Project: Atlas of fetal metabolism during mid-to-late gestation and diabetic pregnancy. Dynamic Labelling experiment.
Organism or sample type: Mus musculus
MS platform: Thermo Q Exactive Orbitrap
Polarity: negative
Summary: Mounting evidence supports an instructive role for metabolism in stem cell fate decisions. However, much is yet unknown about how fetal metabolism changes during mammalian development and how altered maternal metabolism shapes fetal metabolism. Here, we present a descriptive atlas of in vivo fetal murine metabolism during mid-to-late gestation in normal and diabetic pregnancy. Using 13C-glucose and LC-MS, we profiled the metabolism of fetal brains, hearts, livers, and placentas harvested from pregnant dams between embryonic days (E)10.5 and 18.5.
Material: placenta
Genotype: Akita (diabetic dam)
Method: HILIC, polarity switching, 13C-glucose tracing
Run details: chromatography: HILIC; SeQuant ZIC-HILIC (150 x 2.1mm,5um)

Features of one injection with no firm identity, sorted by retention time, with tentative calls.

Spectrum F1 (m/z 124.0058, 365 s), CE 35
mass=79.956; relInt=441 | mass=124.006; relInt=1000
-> Reads as inorganic or metal-containing ion. Confidence 0.65.

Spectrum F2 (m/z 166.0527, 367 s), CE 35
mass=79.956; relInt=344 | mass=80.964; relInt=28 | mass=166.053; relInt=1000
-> Reads as inorganic or metal-containing ion. A better scan would help confirm this. Confidence 0.78.

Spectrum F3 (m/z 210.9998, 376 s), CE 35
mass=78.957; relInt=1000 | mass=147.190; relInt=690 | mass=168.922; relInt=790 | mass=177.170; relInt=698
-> Ion formula C5H8O7P-; adduct and structure open. A better scan would help confirm this. Some main peaks are unassigned, so the spectrum may be mixed.

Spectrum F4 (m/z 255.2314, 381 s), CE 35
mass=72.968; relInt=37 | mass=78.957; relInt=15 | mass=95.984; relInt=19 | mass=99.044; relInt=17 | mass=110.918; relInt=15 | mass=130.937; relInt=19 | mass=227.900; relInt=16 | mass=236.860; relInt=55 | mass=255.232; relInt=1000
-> Tentative composition C16H31O2-.

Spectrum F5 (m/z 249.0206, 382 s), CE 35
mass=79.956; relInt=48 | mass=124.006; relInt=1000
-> Tentative composition C4H13N2O6S2-. Some main peaks are unassigned, so the spectrum may be mixed.

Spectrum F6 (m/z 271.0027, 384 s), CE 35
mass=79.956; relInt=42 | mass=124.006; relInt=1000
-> Tentative composition C4H12N2NaO6S2-. Another ion of the same compound would help confirm this. Some main peaks are unassigned, so the spectrum may be mixed.

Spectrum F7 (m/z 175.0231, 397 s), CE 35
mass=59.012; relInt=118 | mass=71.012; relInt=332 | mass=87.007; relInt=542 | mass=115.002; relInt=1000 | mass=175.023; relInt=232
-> Tentative composition C6H7O6-. This spectrum alone may not be enough to confirm it. Some main peaks are unassigned, so the spectrum may be mixed.

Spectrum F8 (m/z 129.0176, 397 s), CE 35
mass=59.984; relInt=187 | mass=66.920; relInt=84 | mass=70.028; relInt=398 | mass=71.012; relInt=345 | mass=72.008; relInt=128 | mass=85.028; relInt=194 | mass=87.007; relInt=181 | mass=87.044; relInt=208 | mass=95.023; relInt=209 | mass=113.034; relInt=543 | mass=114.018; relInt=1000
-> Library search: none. No confident formula. The spectrum may be mixed.

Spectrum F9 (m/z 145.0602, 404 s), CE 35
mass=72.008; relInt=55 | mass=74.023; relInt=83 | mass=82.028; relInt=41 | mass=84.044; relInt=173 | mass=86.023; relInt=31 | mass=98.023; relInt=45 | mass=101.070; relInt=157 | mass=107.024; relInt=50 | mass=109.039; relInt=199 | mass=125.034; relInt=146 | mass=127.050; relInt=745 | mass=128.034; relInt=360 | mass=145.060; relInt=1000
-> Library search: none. No confident formula. Losses from the precursor: NH3 to 128.034, H2O to 127.050, 2 H2O to 109.039, CO2 to 101.070.

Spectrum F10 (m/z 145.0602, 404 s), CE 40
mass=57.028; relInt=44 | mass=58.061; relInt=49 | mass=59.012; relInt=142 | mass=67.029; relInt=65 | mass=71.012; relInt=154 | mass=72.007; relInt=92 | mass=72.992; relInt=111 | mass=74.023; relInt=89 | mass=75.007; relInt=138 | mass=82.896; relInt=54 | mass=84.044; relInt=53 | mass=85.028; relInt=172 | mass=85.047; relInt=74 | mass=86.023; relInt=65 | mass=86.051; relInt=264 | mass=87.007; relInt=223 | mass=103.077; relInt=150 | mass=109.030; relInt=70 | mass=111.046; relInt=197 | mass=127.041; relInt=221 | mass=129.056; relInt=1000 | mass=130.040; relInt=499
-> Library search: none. No confident formula.

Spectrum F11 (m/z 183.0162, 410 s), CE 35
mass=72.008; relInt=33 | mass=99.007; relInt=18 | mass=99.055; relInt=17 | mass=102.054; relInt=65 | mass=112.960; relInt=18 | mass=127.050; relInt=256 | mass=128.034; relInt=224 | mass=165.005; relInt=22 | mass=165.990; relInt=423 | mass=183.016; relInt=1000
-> Tentative composition C5H3N4O4-.

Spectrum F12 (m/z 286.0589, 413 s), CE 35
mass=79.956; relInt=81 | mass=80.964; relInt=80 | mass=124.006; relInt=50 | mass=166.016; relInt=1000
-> Likely formula C8H17NO8S ([M-H]-, ion C8H16NO8S-).

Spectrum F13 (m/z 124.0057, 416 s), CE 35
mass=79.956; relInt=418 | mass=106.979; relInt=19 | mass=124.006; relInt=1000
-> Reads as inorganic or metal-containing ion. Confidence 0.80.

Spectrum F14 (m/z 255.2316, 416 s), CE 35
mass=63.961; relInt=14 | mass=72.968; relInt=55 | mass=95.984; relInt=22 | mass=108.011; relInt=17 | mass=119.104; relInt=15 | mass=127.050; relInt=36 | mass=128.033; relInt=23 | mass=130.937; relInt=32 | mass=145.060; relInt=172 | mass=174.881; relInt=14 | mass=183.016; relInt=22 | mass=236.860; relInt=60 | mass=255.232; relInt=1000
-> Likely formula C16H32O2 ([M-H]-, ion C16H31O2-).

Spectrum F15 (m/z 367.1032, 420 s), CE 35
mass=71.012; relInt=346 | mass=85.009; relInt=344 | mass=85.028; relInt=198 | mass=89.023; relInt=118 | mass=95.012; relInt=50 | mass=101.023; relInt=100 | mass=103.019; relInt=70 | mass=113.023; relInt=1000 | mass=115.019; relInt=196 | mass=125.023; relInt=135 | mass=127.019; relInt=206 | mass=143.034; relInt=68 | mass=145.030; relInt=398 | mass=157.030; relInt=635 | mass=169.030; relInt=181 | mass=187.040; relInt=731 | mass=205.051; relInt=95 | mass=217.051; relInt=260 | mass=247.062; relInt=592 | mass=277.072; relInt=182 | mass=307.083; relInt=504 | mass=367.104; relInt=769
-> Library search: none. Formula candidates: C18H15N4O5- (score 0.34, explains 94%). Losses from the precursor: C2H4O2 to 307.083, C6H12O6 to 187.040.

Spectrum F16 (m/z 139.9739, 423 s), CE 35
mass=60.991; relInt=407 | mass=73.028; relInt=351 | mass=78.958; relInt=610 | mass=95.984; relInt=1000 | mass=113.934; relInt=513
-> Reads as inorganic or metal-containing ion. A better scan would help confirm this. Confidence 0.78.

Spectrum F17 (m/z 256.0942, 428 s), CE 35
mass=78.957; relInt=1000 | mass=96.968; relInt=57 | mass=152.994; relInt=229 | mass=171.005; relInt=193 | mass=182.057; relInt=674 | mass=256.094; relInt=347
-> Ion formula C8H19NO6P-; adduct and structure open. Some main peaks are unassigned, so the spectrum may be mixed.

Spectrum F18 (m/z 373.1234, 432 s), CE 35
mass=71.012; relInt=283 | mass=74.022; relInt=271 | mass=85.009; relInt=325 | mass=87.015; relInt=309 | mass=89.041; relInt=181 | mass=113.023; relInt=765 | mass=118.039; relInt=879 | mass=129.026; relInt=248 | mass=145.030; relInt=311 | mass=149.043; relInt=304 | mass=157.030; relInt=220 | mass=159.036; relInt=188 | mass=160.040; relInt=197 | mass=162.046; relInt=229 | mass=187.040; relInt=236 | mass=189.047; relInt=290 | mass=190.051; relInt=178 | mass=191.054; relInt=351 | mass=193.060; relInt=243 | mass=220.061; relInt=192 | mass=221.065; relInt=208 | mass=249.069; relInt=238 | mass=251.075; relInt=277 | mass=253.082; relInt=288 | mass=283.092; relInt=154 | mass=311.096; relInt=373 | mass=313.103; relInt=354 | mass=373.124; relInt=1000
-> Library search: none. No confident formula. Losses from the precursor: C2H4O2 to 313.103, C6H12O6 to 193.060.

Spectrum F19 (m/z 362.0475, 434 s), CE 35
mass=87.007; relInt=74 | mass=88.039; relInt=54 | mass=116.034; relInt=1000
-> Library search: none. No confident formula.
